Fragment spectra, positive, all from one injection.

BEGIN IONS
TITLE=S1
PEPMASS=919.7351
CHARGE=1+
81.0701 999 C6H9+
95.0856 874 C7H11+
67.0547 783 C5H7+
319.2246 574 C18H32NaO3+
69.0703 414 C5H9+
919.7469 376 precursor
93.0699 365 C7H9+
109.1015 337 C8H13+
121.1013 325 C9H13+
107.0859 286 C8H11+
301.2126 279
637.4762 274
79.0545 271 C6H7+
83.0858 271 C6H11+
135.1170 246 C10H15+
639.4960 230 C39H68NaO5+
97.1013 175 C7H13+
55.0548 148 C4H7+
123.1171 141 C9H15+
149.1324 127 C11H17+
131.0857 117 C10H11+
105.0699 106 C8H9+
57.0704 106 C4H9+
91.0543 105 C7H7+
265.2530 94 C18H33O+
119.0855 89 C9H11+
161.1329 88 C12H17+
163.1490 85 C12H19+
137.1329 80 C10H17+
623.5026 78
838.8916 74
71.0859 70 C5H11+
111.1171 70 C8H15+
637.3860 68
243.2124 64
99.0804 62 C6H11O+
END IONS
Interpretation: C57H100NaO7+; most likely C57H100O7 as [M+Na]+. No structure assigned. Retention time: 9.6 min.

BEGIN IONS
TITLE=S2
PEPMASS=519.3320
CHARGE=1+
105.0337 999 C7H5O+
163.0756 989 C10H11O2+
357.0426 207
519.3292 145 precursor
253.0155 111
106.0369 72
104.1068 72
184.0735 71
339.0339 70
81.0702 57 C6H9+
173.0957 55 C12H13O+
164.0784 50
69.0701 46 C5H9+
205.9874 46
159.1178 45 C12H15+
END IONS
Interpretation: Best ion formula, uncertain: C30H47O7+. Another ion of the same compound would help confirm this. Retention time: 5.3 min.

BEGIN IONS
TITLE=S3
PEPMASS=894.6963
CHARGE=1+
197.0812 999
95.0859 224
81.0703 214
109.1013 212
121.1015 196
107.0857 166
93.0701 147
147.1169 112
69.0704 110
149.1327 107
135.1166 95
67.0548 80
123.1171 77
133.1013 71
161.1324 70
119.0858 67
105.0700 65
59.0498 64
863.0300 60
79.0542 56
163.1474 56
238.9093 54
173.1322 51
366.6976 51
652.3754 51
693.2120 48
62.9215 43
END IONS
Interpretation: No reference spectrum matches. No formula scored well. Low-mass fragments fit 173.1322 C13H17+, 161.1324 C12H17+, 149.1327 C11H17+, 147.1169 C11H15+, 135.1166 C10H15+, 133.1013 C10H13+, 123.1171 C9H15+, 121.1015 C9H13+, 119.0858 C9H11+, 109.1013 C8H13+, 107.0857 C8H11+, 105.0700 C8H9+, 95.0859 C7H11+, 93.0701 C7H9+, 81.0703 C6H9+, 79.0542 C6H7+, 69.0704 C5H9+, 67.0548 C5H7+. Retention time: 7.7 min.

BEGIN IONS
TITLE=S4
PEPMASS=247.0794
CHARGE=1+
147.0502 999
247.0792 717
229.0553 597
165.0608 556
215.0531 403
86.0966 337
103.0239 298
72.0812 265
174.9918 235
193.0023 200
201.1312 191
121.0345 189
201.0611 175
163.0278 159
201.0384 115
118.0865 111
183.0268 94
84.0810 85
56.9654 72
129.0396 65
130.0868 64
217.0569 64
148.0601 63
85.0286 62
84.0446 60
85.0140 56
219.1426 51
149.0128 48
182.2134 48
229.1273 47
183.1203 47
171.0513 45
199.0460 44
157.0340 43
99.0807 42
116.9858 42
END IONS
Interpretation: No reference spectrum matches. No formula scored well. Mass differences fit CH4O to 215.0531, C2H6O to 201.0384. Low-mass fragments fit 85.0286 C4H5O2+, 84.0810 C5H10N+, 84.0446 C4H6NO+, 72.0812 C4H10N+. Retention time: 0.4 min.

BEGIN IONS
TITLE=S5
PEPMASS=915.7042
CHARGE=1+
317.2094 999 C18H30NaO3+
81.0701 230 C6H9+
67.0547 192 C5H7+
635.4653 187 C39H64NaO5+
95.0855 145 C7H11+
79.0545 126 C6H7+
109.1010 126 C8H13+
91.0541 80 C7H7+
915.7059 76 precursor
133.1009 75 C10H13+
93.0701 73 C7H9+
877.8240 71
69.0703 69 C5H9+
95.0494 68 C6H7O+
151.1122 68 C10H15O+
446.9254 61
277.2146 57 C16H30NaO2+
351.7668 55
END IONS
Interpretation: Best ion formula, uncertain: C57H96NaO7+. Retention time: 8.6 min.

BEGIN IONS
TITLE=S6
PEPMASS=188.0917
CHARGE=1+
142.0864 999 C7H12NO2+ (CH2O2 lost)
146.0602 446
188.0919 428 precursor
118.0654 115
144.0811 78
114.0916 70 C6H12NO+ (C2H2O3 lost)
129.0911 49 C7H13O2+ (CHNO2 lost)
END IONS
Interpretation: C8H14NO4+; most likely C8H13NO4 as [M+H]+. No structure assigned. Class: Carboxylic acids and derivatives. Retention time: 1.1 min.
Possible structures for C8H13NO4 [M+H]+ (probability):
CCC(C(=O)O)N1CCC(O)C1=O (in silico), p=0.07
2-[(2R,5R)-2,5-dimethyl-3-oxomorpholin-4-yl]acetic acid, CC1OCC(C)N(CC(=O)O)C1=O, p=0.03
none of these, p=0.90

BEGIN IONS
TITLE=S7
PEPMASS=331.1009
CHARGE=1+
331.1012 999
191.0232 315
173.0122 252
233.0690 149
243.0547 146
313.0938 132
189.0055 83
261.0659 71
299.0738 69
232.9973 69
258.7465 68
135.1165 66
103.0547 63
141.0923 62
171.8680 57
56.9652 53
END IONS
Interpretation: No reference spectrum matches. No formula scored well. Mass differences fit CH4O to 299.0738. Low-mass fragments fit 135.1165 C10H15+, 103.0547 C8H7+. Retention time: 0.4 min.

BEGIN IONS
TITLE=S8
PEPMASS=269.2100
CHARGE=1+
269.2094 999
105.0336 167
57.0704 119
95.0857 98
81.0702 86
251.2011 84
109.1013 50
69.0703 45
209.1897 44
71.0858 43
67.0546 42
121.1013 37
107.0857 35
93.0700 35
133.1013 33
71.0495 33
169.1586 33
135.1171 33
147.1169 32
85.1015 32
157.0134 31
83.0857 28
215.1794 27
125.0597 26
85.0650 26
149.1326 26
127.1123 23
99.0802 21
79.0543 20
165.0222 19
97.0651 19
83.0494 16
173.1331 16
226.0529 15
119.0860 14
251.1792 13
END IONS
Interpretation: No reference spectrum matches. No formula scored well. Mass differences fit 3 H2O to 215.1794, C2H4O2 to 209.1897. Low-mass fragments fit 169.1586 C11H21O+, 149.1326 C11H17+, 135.1171 C10H15+, 127.1123 C8H15O+, 125.0597 C7H9O2+, 121.1013 C9H13+, 109.1013 C8H13+, 107.0857 C8H11+, 99.0802 C6H11O+, 97.0651 C6H9O+, 95.0857 C7H11+, 93.0700 C7H9+, 85.1015 C6H13+, 85.0650 C5H9O+, 83.0857 C6H11+, 83.0494 C5H7O+, 81.0702 C6H9+, 79.0543 C6H7+, 71.0858 C5H11+, 71.0495 C4H7O+, 69.0703 C5H9+, 67.0546 C5H7+, 57.0704 C4H9+. Retention time: 5.1 min.

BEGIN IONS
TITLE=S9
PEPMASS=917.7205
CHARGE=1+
317.2091 999 C18H30NaO3+
81.0701 181 C6H9+
637.4800 125 C39H66NaO5+
67.0547 107 C5H7+
95.0856 99 C7H11+
109.1013 94 C8H13+
69.0702 91 C5H9+
635.4633 72 C39H64NaO5+
917.7245 71 precursor
93.0699 69 C7H9+
151.1123 65 C10H15O+
83.0860 61 C6H11+
107.0856 56 C8H11+
277.2175 48 C18H29O2+
135.1169 47 C10H15+
97.1013 47 C7H13+
133.1012 45 C10H13+
121.1019 42 C9H13+
849.7079 40
END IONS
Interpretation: Best ion formula, uncertain: C57H98NaO7+. Retention time: 10.1 min.

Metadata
Organism or sample type: Homo sapiens
Instrument: Q Exactive
Study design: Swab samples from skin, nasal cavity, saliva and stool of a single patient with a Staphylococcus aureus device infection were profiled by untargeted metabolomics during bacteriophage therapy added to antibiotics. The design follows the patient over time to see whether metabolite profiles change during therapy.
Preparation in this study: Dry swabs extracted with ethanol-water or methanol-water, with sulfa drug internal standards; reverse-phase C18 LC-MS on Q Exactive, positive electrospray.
Time: day 35
Clinical group: Staphylococcus aureus device infection
Method: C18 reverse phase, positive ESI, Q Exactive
Treatment: bacteriophage therapy with antibiotics
Extract: ethanol-water (9:1)
Material: feces swab
Data set: Bacteriophage
MassIVE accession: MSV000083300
